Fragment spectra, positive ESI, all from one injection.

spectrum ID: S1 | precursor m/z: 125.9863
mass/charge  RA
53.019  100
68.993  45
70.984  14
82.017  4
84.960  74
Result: Reads as inorganic or metal-containing ion. A better scan would help confirm this. Eluted at 110 s.

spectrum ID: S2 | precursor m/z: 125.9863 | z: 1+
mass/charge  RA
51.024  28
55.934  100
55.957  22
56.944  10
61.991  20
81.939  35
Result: Reads as inorganic or metal-containing ion. A better scan would help confirm this. Eluted at 115 s.

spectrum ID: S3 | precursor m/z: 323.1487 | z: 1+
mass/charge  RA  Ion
55.054  5  C4H7+
57.034  4
95.086  10  C7H11+
175.038  17  C10H7O3+ loss of C7H16O3
187.041  10
189.055  4  C11H9O3+ loss of C6H14O3
193.050  4
201.055  8
203.036  7
203.069  8  C12H11O3+ loss of C5H12O3
227.070  6  C14H11O3+ loss of C3H12O3
269.116  16  C17H17O3+ loss of 3 H2O
287.126  100  C17H19O4+ loss of 2 H2O
288.132  4
Result: C17H23O6+; most likely C17H22O6 as [M+H]+. No structure assigned. Eluted at 116 s.

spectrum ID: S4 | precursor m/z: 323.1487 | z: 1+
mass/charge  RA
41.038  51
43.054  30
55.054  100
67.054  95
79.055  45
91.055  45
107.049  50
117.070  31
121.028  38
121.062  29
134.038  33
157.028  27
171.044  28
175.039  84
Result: Reads as metal adduct ion. Eluted at 116 s.

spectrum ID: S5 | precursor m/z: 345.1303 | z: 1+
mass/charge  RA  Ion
85.030  3
95.051  4
203.108  3
274.980  3
283.128  18  C16H20NaO3+ loss of CH2O3
309.110  16
327.121  83  C17H20NaO5+ loss of H2O
345.131  100  precursor
Result: Tentative composition C17H22NaO6+. Another ion of the same compound would help confirm this. Eluted at 116 s.

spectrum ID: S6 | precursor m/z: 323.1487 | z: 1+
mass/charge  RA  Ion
193.050  3
205.049  4
269.118  13  C17H17O3+ loss of 3 H2O
287.128  100  C17H19O4+ loss of 2 H2O
305.139  38  C17H21O5+ loss of H2O
323.149  50  precursor
Result: C17H23O6+; most likely C17H22O6 as [M+H]+. No structure assigned. Eluted at 118 s.

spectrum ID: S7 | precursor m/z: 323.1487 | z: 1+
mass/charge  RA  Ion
55.054  5  C4H7+
69.070  4
95.086  11  C7H11+
109.102  5  C8H13+
175.040  18  C10H7O3+ loss of C7H16O3
189.019  4
189.056  11  C11H9O3+ loss of C6H14O3
203.035  8
203.070  4  C12H11O3+ loss of C5H12O3
217.049  6
227.071  9  C14H11O3+ loss of C3H12O3
259.134  4  C16H19O3+ loss of CH2O2 + H2O
269.117  26  C17H17O3+ loss of 3 H2O
287.128  100  C17H19O4+ loss of 2 H2O
Result: C17H23O6+; most likely C17H22O6 as [M+H]+. No structure assigned. A better scan would help confirm this. Eluted at 119 s.

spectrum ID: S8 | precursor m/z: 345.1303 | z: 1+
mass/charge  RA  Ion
81.071  22  C6H9+
95.086  36  C7H11+
109.101  25  C8H13+
121.102  22  C9H13+
161.132  18  C12H17+ loss of C5H5NaO6
163.148  51  C12H19+ loss of C5H3NaO6
187.149  27  C14H19+ loss of C3H3NaO6
225.185  17
227.180  41
273.187  18
291.194  27
309.208  58
327.120  83  C17H20NaO5+ loss of H2O
345.130  100  precursor
Result: Tentative composition C17H22NaO6+. Eluted at 119 s.

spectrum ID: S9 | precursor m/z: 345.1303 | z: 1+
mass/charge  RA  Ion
67.054  27  C5H7+
79.055  39  C6H7+
81.071  100  C6H9+
85.028  26  C4H5O2+
93.069  25  C7H9+
95.086  48  C7H11+
105.070  20  C8H9+
107.085  24  C8H11+
109.102  25  C8H13+
121.102  49  C9H13+
133.101  43  C10H13+
145.102  16  C11H13+
163.148  35  C12H19+ loss of C5H3NaO6
189.162  20
Result: C17H22NaO6+; most likely C17H22O6 as [M+Na]+. No structure assigned. Another ion of the same compound would help confirm this. Eluted at 119 s.

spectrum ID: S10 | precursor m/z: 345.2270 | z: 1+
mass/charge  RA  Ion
67.054  66  C5H7+
69.070  24  C5H9+
81.070  100  C6H9+
93.071  43  C7H9+
95.087  85  C7H11+
107.087  56  C8H11+
109.103  41
121.102  73  C9H13+
131.086  24  C10H11+
133.101  38  C10H13+
135.118  31  C10H15+
157.102  24  C12H13+ loss of C6H20O6
163.149  31  C12H19+ loss of C6H14O6
189.164  23  C14H21+ loss of C4H12O6
Result: C18H33O6+; most likely C18H32O6 as [M+H]+. No structure assigned. Eluted at 119 s.

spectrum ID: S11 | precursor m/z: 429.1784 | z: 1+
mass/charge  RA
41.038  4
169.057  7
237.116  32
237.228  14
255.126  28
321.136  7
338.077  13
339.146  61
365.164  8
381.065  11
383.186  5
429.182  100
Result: Neutral losses: CH2O2 + H2O to 365.164. Fragments with one fitting formula: 41.038 C3H5+. Eluted at 120 s.

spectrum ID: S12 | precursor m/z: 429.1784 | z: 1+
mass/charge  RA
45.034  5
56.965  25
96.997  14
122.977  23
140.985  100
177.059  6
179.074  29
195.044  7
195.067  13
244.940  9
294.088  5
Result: Ranked ion formulas (unconfirmed): C17H35O8P2+ (score 0.09, explains 82%). Eluted at 120 s.

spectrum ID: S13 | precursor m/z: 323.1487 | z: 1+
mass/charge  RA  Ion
95.086  5  C7H11+
99.081  4  C6H11O+
175.040  6  C10H7O3+ loss of C7H16O3
189.056  3
191.034  4  C10H7O4+ loss of C7H16O2
193.050  4
217.051  3
269.117  14  C17H17O3+ loss of 3 H2O
287.128  100  C17H19O4+ loss of 2 H2O
305.139  47  C17H21O5+ loss of H2O
323.150  39  precursor
Result: Tentative composition C17H23O6+. Eluted at 121 s.

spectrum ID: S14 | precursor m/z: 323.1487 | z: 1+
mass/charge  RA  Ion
55.054  9  C4H7+
81.069  8  C6H9+
109.102  15  C8H13+
175.039  12  C10H7O3+ loss of C7H16O3
187.040  6
189.057  14
191.034  17  C10H7O4+ loss of C7H16O2
201.129  5  C14H17O+ loss of C3H6O5
203.035  6
217.053  7
227.071  8  C14H11O3+ loss of C3H12O3
259.133  7  C16H19O3+ loss of CH2O2 + H2O
269.117  39  C17H17O3+ loss of 3 H2O
287.128  100  C17H19O4+ loss of 2 H2O
Result: C17H23O6+; most likely C17H22O6 as [M+H]+. No structure assigned. Eluted at 121 s.

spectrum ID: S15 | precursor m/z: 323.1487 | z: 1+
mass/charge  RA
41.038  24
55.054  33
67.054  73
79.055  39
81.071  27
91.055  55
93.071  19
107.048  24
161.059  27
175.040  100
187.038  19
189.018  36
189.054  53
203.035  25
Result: Reads as metal adduct ion. Eluted at 121 s.

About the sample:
Organism or sample type: Penicillium atrosanguineum
Mass spectrometer: 6545 Q-TOF LC/MS
Run details: strain: 34669; genotype: wild type; medium: CY90; time: 11 days; extract: diluted in acetonitrile
Dataset: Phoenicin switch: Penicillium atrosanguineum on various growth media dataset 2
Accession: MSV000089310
